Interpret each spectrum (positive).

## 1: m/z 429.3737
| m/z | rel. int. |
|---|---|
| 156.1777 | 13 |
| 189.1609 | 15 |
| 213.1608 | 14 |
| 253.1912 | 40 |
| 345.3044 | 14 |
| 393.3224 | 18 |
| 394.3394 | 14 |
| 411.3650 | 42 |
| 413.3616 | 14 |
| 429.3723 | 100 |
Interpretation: Best ion formula, uncertain: C29H49O2+. This scan alone may not settle the call. Some main peaks are unassigned, so the spectrum may be mixed. Retention time: 454 s.

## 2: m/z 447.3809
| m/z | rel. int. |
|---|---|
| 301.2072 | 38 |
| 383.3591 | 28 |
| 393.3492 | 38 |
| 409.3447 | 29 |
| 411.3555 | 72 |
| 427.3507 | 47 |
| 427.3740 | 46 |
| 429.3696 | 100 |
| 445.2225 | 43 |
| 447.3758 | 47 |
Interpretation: Best ion formula, uncertain: C29H51O3+. Some main peaks are unassigned, so the spectrum may be mixed. Retention time: 454 s.

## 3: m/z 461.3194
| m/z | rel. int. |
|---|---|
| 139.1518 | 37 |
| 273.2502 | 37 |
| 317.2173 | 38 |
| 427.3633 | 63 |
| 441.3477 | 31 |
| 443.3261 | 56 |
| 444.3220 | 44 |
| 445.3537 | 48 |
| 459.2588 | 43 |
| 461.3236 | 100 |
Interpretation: Best ion formula, uncertain: C28H45O5+. This scan alone may not settle the call. Some main peaks are unassigned, so the spectrum may be mixed. Retention time: 456 s.

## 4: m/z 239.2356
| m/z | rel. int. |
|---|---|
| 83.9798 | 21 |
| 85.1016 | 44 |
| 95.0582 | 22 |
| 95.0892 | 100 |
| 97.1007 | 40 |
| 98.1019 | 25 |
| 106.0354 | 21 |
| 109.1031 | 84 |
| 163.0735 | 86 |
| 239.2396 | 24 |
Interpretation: Ion formula C16H31O+; adduct and structure open. This scan alone may not settle the call. Some main peaks are unassigned, so the spectrum may be mixed. Retention time: 457 s.

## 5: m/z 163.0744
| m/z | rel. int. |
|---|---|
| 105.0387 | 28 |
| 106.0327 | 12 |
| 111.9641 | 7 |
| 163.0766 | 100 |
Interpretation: Ion formula C10H11O2+; adduct and structure open. This scan alone may not settle the call. Retention time: 457 s.

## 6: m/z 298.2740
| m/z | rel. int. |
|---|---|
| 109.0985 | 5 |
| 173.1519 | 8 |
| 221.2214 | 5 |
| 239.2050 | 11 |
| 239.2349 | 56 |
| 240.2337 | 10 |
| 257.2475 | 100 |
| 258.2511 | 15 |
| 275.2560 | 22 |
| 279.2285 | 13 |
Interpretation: Ion formula C18H36NO2+; adduct and structure open. This scan alone may not settle the call. Confidence 0.92. Retention time: 458 s.
Annotated peaks: 257.2475: C16H33O2+ (loss of C2H3N); 240.2337: C15H30NO+ (loss of C3H6O); 239.2349: C16H31O+ (loss of C2H5NO); 173.1519: C10H21O2+

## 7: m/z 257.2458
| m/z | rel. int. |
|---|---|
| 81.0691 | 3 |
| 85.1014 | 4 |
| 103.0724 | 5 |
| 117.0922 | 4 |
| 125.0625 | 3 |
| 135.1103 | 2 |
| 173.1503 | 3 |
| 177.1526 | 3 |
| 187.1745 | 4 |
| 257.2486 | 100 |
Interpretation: Ion formula C16H33O2+; adduct and structure open. This scan alone may not settle the call. Retention time: 458 s.

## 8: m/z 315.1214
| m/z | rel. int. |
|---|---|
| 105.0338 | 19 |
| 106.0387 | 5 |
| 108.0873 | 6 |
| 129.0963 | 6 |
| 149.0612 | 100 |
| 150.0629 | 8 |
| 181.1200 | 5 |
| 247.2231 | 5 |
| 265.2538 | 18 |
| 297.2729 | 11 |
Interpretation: Likely Diethylene glycol dibenzoate, O=C(OCCOCCOC(=O)c1ccccc1)c1ccccc1 (C18H18O5, [M+H]+). Confidence 0.79. Retention time: 458 s.
Possible structures for C18H18O5 [M+H]+ (probability): Diethylene glycol dibenzoate, O=C(OCCOCCOC(=O)c1ccccc1)c1ccccc1: 0.79; none of these: 0.21
Annotated peaks: 149.0612: C9H9O2+ (piece *CCOC(=O)c1ccccc1); 105.0338: C7H5O+ benzoyl

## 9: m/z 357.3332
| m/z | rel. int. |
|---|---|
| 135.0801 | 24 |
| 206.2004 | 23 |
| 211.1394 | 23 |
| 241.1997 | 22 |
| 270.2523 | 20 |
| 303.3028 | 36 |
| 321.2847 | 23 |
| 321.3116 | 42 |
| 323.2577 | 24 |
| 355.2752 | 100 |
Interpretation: Best ion formula, uncertain: C22H45O3+. This scan alone may not settle the call. Some main peaks are unassigned, so the spectrum may be mixed. Retention time: 459 s.

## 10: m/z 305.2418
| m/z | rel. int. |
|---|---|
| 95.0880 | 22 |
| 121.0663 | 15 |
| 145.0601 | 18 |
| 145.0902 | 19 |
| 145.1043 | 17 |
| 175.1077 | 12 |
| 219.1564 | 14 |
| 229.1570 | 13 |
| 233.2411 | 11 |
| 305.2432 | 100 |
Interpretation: Ion formula C18H34NaO2+; adduct and structure open. Another ion of the same compound would help confirm this. Retention time: 463 s.

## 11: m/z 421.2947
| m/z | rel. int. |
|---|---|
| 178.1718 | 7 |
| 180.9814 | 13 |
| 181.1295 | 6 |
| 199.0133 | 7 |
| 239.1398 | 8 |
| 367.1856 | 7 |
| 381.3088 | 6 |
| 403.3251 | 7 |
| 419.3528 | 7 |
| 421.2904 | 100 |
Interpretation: Best ion formula, uncertain: C23H42NaO5+. Another ion of the same compound would help confirm this. Retention time: 463 s.

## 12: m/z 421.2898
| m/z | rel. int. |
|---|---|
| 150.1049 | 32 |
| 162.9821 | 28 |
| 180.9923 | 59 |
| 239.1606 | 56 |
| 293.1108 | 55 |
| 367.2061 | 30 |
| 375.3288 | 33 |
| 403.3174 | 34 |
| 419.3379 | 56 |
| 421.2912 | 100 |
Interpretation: Best ion formula, uncertain: C23H42NaO5+. Another ion of the same compound would help confirm this. Some main peaks are unassigned, so the spectrum may be mixed. Retention time: 465 s.

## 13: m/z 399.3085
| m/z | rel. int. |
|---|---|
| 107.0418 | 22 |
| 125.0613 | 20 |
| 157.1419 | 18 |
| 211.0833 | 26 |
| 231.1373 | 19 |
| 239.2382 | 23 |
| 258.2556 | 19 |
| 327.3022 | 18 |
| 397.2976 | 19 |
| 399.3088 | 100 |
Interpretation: Best ion formula, uncertain: C23H43O5+. This scan alone may not settle the call. Some main peaks are unassigned, so the spectrum may be mixed. Retention time: 465 s.

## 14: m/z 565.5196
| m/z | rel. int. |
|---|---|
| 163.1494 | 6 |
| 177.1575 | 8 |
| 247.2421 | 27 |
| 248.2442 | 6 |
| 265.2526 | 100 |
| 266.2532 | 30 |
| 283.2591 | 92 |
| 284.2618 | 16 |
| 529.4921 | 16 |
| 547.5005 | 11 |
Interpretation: Ion formula C36H69O4+; adduct and structure open. This scan alone may not settle the call. Some main peaks are unassigned, so the spectrum may be mixed. Retention time: 465 s.

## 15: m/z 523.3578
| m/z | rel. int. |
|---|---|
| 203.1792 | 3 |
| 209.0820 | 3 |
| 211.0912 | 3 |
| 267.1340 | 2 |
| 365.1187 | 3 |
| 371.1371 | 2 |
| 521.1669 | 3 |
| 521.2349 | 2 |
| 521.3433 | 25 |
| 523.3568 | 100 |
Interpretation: Ion formula C28H52NaO7+; adduct and structure open. Another ion of the same compound would help confirm this. Retention time: 467 s.

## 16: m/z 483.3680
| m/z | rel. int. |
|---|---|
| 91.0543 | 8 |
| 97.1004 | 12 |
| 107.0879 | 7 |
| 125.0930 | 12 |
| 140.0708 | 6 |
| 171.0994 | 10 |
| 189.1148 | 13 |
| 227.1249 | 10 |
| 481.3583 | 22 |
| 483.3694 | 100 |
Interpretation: Best ion formula, uncertain: C28H51O6+. Another ion of the same compound would help confirm this. Retention time: 467 s.

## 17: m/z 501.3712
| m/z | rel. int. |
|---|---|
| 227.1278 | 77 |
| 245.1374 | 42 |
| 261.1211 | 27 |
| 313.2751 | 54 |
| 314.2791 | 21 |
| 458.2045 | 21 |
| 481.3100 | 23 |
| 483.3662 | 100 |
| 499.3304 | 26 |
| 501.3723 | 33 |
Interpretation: Best ion formula, uncertain: C28H53O7+. This scan alone may not settle the call. Retention time: 469 s.

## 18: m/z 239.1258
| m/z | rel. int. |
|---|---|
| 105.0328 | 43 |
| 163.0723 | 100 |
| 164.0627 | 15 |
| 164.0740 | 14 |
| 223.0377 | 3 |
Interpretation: Ion formula C13H19O4+; adduct and structure open. This scan alone may not settle the call. Some main peaks are unassigned, so the spectrum may be mixed. Retention time: 469 s.

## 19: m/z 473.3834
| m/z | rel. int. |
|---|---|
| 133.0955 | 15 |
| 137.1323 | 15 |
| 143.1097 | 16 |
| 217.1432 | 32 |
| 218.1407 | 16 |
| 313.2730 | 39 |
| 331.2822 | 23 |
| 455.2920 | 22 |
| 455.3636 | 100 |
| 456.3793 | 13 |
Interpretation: Ion formula C27H53O6+; adduct and structure open. This scan alone may not settle the call. Some main peaks are unassigned, so the spectrum may be mixed. Retention time: 470 s.

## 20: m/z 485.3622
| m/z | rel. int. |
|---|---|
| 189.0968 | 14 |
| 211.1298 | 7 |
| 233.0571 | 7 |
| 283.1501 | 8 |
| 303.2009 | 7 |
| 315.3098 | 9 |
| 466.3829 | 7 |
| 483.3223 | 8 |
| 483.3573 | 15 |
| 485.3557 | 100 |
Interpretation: Best ion formula, uncertain: C29H50NaO4+. Another ion of the same compound would help confirm this. Retention time: 471 s.

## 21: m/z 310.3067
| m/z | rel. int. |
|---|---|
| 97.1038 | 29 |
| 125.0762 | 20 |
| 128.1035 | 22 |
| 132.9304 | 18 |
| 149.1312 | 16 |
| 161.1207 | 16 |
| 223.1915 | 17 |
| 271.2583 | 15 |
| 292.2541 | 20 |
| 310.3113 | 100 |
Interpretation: Best ion formula, uncertain: C20H40NO+. This scan alone may not settle the call. Retention time: 471 s.

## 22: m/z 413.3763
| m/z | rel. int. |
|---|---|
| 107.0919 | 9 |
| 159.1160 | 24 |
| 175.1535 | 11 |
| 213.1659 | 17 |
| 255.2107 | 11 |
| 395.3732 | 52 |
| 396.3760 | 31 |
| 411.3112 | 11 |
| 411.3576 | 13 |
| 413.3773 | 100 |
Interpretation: Ion formula C29H49O+; adduct and structure open. This scan alone may not settle the call. Retention time: 473 s.

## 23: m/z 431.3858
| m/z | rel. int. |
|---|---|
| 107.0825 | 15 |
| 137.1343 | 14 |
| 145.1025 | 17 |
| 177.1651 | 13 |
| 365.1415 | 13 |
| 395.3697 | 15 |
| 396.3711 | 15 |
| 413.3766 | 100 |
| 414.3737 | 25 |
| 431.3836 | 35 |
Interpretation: Best ion formula, uncertain: C29H51O2+. Confidence 0.83. Retention time: 473 s.
Annotated peaks: 431.3836: precursor; 413.3766: C29H49O+ (loss of H2O); 395.3697: C29H47+ (loss of 2 H2O); 177.1651: C13H21+; 145.1025: C11H13+; 137.1343: C10H17+

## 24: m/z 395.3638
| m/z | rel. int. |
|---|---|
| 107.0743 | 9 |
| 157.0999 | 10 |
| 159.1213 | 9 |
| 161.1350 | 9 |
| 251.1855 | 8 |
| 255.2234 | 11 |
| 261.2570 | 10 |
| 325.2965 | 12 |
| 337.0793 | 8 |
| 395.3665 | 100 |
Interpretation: Best ion formula, uncertain: C29H47+. This scan alone may not settle the call. Retention time: 474 s.

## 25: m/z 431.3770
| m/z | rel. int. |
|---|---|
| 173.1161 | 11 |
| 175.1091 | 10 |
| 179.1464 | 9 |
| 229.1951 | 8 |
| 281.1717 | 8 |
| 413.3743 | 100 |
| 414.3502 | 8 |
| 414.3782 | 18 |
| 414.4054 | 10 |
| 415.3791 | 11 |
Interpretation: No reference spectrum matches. No confident formula. Retention time: 475 s.

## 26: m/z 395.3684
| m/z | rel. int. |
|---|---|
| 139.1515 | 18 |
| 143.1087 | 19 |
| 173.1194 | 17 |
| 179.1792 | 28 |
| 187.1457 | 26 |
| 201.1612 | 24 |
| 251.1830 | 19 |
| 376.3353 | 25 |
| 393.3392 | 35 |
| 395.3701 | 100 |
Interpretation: Best ion formula, uncertain: C29H47+. This scan alone may not settle the call. Some main peaks are unassigned, so the spectrum may be mixed. Retention time: 475 s.

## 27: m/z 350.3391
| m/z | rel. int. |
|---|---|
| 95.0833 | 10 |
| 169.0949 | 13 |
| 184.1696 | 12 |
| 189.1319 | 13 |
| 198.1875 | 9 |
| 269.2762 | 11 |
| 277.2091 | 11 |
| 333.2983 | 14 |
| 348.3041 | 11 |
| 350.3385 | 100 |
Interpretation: Best ion formula, uncertain: C23H44NO+. This scan alone may not settle the call. Retention time: 475 s.

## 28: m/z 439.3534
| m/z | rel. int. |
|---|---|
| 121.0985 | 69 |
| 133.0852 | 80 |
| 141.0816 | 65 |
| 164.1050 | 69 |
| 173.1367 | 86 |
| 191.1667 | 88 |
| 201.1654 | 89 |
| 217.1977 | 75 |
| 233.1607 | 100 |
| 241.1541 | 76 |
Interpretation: Best ion formula, uncertain: C30H47O2+. This scan alone may not settle the call. Some main peaks are unassigned, so the spectrum may be mixed. Retention time: 476 s.

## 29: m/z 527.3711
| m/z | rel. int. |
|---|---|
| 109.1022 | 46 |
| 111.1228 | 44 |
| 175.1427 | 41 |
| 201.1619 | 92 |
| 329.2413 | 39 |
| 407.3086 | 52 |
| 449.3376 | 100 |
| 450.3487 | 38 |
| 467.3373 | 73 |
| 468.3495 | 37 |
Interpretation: Ion formula C33H51O5+; adduct and structure open. This scan alone may not settle the call. Some main peaks are unassigned, so the spectrum may be mixed. Retention time: 476 s.

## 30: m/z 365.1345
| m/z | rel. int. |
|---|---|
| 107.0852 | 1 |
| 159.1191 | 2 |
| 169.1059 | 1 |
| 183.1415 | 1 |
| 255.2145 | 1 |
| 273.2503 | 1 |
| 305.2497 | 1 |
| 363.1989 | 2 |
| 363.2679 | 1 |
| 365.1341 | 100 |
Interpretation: Best ion formula, uncertain: C20H22NaO5+. Another ion of the same compound would help confirm this. Retention time: 479 s.

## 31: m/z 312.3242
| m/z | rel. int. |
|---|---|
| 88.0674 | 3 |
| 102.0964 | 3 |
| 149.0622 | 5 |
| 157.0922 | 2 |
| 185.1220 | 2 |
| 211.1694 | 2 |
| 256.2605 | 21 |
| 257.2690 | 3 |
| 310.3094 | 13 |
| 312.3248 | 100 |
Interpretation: Best ion formula, uncertain: C20H42NO+. Retention time: 479 s.

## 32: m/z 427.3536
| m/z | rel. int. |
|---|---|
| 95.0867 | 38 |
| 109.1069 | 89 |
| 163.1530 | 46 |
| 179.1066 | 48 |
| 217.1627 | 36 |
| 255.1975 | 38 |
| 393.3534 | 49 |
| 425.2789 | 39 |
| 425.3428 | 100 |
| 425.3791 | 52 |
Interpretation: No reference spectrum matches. No confident formula. Low-mass fragments fit 95.0867 C7H11+. Retention time: 480 s.

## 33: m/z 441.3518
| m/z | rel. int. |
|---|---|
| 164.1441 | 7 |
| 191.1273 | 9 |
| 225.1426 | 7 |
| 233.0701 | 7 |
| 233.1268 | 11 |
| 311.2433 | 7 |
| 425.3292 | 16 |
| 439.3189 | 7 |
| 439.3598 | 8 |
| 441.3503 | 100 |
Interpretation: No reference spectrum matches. No confident formula. Low-mass fragments fit 164.1441 C11H18N+. Retention time: 480 s.

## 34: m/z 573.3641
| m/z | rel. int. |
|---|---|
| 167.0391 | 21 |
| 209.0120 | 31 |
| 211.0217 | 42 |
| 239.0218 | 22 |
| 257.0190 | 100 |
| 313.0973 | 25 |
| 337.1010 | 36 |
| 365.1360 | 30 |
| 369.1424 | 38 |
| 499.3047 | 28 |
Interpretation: Best ion formula, uncertain: C30H53O10+. This scan alone may not settle the call. Some main peaks are unassigned, so the spectrum may be mixed. Retention time: 480 s.

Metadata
Species: Homo sapiens
Instrument: maXis
Run details: treatment: decomposition of donor body outdoors; material: skin swab; method: reverse phase C18, positive ESI, maXis II; extract: 80% methanol; clinical group: deceased
Project: Postmortem interval prediction using metabolomics - Skin samples during decomposition
